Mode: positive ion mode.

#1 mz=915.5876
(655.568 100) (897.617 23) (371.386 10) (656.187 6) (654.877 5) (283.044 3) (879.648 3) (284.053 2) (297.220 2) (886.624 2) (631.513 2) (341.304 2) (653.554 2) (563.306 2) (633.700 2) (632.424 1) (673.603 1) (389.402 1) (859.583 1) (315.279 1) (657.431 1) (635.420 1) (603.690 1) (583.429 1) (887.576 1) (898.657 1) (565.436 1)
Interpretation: Ion formula probably C49H88O13P+. Retention time: 28.2 min.

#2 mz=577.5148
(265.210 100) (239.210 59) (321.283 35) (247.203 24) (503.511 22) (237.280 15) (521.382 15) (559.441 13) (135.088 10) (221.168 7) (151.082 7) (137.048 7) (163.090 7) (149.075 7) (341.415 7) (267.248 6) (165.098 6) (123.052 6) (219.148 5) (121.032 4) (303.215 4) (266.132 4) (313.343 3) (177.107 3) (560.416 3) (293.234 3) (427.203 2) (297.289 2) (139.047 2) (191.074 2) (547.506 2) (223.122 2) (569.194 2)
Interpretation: The ion is C37H69O4+. This scan alone may not settle the call. Retention time: 28.5 min.

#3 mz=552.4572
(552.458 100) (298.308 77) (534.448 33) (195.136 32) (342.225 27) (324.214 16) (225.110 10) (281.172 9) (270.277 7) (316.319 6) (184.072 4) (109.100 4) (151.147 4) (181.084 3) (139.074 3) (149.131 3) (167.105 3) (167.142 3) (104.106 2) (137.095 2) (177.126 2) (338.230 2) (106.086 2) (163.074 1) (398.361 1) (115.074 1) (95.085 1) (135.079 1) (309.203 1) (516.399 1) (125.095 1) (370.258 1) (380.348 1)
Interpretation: Ion formula probably C33H62NO5+. This scan alone may not settle the call. (p = 0.74). Retention time: 28.0 min.
Peaks: 109.100 = C8H13+ | 151.147 = C11H19+ | 181.084 = C10H13O3+ | 195.136 = C12H19O2+ | 225.110 = C12H17O4+ | 270.277 = C17H36NO+ | 281.172 = C16H25O4+ | 298.308 = C19H40NO+ | 316.319 = C19H42NO2+ | 324.214 = C18H30NO4+ | 342.225 = C18H32NO5+ | 534.448 = C33H60NO4+ (H2O lost) | 552.458 = C33H62NO5+ precursor

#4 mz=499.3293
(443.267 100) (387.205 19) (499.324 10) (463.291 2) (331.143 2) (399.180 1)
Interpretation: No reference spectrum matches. Tentative formulas, best first: C31H48O3P+, score 0.12. Losses from the precursor: C4H8 to 443.267. Retention time: 28.4 min.

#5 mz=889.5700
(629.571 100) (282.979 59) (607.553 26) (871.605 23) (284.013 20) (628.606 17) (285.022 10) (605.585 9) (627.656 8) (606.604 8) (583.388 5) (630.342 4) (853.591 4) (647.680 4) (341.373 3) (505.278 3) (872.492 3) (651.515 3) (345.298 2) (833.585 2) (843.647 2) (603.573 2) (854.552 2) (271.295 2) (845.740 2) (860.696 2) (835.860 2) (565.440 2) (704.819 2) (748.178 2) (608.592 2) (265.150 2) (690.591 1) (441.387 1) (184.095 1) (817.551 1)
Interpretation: Tentatively the lipid PI 36:0 (C45H87O13P, [M+Na]+). (p = 0.56). Retention time: 28.1 min.
Peaks: 285.022 = C11H9O9+

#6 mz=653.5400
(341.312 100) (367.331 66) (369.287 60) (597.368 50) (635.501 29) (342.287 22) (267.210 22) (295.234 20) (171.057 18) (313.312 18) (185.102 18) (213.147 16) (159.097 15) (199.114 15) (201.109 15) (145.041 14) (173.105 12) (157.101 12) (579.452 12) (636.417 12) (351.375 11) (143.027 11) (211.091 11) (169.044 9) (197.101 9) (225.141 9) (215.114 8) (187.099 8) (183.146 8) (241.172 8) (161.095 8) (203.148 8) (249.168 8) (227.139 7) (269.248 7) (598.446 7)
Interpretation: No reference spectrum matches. Formula: undetermined. By mass alone: 173.105 C11H13N2+, 157.101 C12H13+. Retention time: 28.2 min.

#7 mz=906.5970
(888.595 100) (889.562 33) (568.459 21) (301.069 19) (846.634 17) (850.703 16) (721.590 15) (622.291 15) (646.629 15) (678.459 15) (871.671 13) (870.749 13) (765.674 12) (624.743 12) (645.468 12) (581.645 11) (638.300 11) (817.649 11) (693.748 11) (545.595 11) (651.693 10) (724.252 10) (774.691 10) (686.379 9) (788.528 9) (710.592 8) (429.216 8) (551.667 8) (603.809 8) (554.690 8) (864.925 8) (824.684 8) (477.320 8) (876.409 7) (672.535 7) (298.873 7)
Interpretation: Ion formula probably C47H89NO13P+. This ion alone may not settle the call. Retention time: 28.1 min.

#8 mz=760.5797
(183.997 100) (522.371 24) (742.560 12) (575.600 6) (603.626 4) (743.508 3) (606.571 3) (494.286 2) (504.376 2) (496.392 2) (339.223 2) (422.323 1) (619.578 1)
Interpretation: The ion is C42H83NO8P+. This scan alone may not settle the call. Retention time: 28.3 min.

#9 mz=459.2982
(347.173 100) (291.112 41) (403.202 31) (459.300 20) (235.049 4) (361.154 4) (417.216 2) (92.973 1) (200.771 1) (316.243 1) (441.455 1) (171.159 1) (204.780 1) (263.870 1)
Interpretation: Likely formula C28H43O3P ([M+H]+, ion C28H44O3P+). Class: Benzene and substituted derivatives. (p = 0.80). Retention time: 28.3 min.
Peaks: 291.112 = C16H20O3P+ | 347.173 = C20H28O3P+ | 459.300 = C28H44O3P+ precursor
Structure candidates for C28H43O3P [M+H]+, most likely first: bis(2,4-ditert-butylphenyl) hydrogen phosphite, CC(C)(C)c1ccc(OP(O)Oc2ccc(C(C)(C)C)cc2C(C)(C)C)c(C(C)(C)C)c1: 24% | CC(C)(C)CC(C)(C)c1ccc(OP(O)Oc2ccc(C(C)(C)CC(C)(C)C)cc2)cc1: 5% | bis(3,4-ditert-butylphenyl) hydrogen phosphite, CC(C)(C)c1ccc(OP(O)Oc2ccc(C(C)(C)C)c(C(C)(C)C)c2)cc1C(C)(C)C: 5% | bis(4-tert-butylphenyl) 2-ethylhexyl phosphite, CCCCC(CC)COP(Oc1ccc(C(C)(C)C)cc1)Oc1ccc(C(C)(C)C)cc1: 4% | bis(2,6-ditert-butylphenyl) hydrogen phosphite, CC(C)(C)c1cccc(C(C)(C)C)c1OP(O)Oc1c(C(C)(C)C)cccc1C(C)(C)C: 4% | not listed: 58%

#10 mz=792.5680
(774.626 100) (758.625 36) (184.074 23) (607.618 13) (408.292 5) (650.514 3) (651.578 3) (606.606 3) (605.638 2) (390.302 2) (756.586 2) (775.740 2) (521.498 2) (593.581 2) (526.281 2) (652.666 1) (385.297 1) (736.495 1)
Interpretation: Ion formula probably C42H83NO10P+. Much of the strong signal is not assigned to this ion. Retention time: 28.4 min.

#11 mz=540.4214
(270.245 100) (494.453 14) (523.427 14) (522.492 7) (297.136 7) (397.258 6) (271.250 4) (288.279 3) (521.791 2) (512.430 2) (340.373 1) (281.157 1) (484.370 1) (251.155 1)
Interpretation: Ion formula probably C31H58NO6+. This scan alone may not settle the call. Retention time: 28.0 min.

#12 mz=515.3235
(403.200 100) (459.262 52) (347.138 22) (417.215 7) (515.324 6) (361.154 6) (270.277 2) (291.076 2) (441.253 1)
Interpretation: Likely formula C31H47O4P ([M+H]+, ion C31H48O4P+). (p = 0.85). Retention time: 28.2 min.
Peaks: 347.138 = C19H24O4P+ | 361.154 = C20H26O4P+ | 403.200 = C23H32O4P+ | 417.215 = C24H34O4P+ (C7H14 lost) | 459.262 = C27H40O4P+ (C4H8 lost) | 515.324 = C31H48O4P+ precursor

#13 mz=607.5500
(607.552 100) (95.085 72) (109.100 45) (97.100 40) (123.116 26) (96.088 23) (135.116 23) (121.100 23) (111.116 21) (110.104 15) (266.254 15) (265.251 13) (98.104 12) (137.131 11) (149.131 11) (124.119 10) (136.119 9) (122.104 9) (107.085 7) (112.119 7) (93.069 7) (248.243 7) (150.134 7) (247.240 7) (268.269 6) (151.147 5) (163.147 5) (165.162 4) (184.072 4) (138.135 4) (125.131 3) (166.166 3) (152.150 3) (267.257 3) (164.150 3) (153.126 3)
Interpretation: Ion formula probably C39H73O4+. Retention time: 27.9 min.

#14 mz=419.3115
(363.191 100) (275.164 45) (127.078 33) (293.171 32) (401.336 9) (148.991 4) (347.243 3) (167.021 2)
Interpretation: The ion is C26H43O4+. This scan alone may not settle the call. Much of the strong signal is not assigned to this ion. Retention time: 28.3 min.

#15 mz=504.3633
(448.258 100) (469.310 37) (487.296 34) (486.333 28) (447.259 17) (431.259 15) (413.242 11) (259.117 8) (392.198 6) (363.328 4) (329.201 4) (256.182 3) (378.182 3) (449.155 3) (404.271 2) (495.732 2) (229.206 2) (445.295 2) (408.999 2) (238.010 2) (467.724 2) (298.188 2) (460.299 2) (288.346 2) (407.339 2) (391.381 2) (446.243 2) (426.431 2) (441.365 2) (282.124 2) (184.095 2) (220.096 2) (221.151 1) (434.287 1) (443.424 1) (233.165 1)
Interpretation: Ion formula probably C30H50NO5+. This scan alone may not settle the call. Much of the strong signal is not assigned to this ion. Retention time: 28.0 min.

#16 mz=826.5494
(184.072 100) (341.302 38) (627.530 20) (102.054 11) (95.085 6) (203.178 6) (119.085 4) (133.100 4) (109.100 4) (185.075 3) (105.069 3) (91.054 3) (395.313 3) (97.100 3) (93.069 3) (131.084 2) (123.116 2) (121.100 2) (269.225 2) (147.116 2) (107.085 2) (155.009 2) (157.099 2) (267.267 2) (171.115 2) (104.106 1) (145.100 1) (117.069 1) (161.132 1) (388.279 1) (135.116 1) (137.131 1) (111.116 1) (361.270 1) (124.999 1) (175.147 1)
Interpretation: Likely formula C45H80NO10P ([M+H]+, ion C45H81NO10P+). Class: Glycerophospholipids. This scan alone may not settle the call. (p = 0.87). Retention time: 28.2 min.
Peaks: 95.085 = C7H11+ | 102.054 = C4H8NO2+ | 119.085 = C9H11+ | 184.072 = C5H15NO4P+ | 203.178 = C15H23+ | 341.302 = C21H41O3+ | 627.530 = C41H71O4+
Structure candidates for C45H80NO10P [M+H]+, most likely first: CCCCCC=CCC=CCC=CCC=CCCCC(=O)OC(COC(=O)CCCCCCCCCCCCCCCCC)COP(=O)(O)OCCNCC(=O)O: 20% | not listed: 80%

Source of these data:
Sample origin: Homo sapiens
Mass spectrometer: LTQ Orbitrap Velos
Preparation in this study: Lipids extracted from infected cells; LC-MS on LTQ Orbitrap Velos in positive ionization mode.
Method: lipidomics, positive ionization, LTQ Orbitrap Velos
Treatment: icSARS-CoV infection
Strain: 2B4
Dose: MOI 5
Time: 60 h post-infection
Material: cells
Study: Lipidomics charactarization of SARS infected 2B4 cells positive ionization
